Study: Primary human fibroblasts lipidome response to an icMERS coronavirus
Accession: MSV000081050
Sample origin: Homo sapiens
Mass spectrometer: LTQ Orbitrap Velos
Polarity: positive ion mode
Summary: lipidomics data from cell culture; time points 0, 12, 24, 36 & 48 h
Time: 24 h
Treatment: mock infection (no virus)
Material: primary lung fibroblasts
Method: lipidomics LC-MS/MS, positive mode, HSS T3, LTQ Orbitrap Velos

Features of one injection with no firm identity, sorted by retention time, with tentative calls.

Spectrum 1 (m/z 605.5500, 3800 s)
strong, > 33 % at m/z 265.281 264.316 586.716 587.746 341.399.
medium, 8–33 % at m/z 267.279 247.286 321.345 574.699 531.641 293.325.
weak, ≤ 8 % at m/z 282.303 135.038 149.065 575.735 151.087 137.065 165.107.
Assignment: Ion formula probably C39H73O4+. Some main peaks are unassigned, so the spectrum may be mixed.

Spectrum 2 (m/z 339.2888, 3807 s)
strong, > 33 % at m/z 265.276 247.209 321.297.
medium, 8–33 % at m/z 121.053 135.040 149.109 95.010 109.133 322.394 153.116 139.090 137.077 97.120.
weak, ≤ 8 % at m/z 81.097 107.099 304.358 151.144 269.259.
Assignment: Composition C21H39O3+; not identified further. This scan alone may not settle the call. Some main peaks are unassigned, so the spectrum may be mixed.

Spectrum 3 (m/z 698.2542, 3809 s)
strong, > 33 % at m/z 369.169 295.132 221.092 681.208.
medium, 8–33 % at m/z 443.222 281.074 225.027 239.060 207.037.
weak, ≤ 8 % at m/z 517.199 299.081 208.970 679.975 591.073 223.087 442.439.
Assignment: Likely siloxane background ion. This scan alone may not settle the call.

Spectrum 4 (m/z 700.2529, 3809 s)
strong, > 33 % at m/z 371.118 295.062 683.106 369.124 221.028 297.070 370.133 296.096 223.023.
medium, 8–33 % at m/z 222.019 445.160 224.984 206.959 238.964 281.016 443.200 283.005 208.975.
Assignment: Likely siloxane background ion. This scan alone may not settle the call.

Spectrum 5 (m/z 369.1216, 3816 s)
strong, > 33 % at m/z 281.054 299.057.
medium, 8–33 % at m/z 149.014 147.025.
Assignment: Likely siloxane background ion. This scan alone may not settle the call.

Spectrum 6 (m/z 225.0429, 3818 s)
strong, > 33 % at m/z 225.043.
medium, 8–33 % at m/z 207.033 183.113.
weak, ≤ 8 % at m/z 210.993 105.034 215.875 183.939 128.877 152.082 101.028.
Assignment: Likely siloxane background ion. This scan alone may not settle the call.

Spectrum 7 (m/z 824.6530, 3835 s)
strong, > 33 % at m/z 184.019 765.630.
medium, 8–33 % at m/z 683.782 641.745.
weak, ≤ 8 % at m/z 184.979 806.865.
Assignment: Ion formula probably C48H91NO7P+. Some main peaks are unassigned, so the spectrum may be mixed.

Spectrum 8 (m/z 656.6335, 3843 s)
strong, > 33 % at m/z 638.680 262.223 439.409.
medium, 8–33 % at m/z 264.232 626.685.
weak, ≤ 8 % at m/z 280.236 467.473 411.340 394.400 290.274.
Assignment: Composition C44H82NO2+; not identified further. This scan alone may not settle the call. Some main peaks are unassigned, so the spectrum may be mixed.
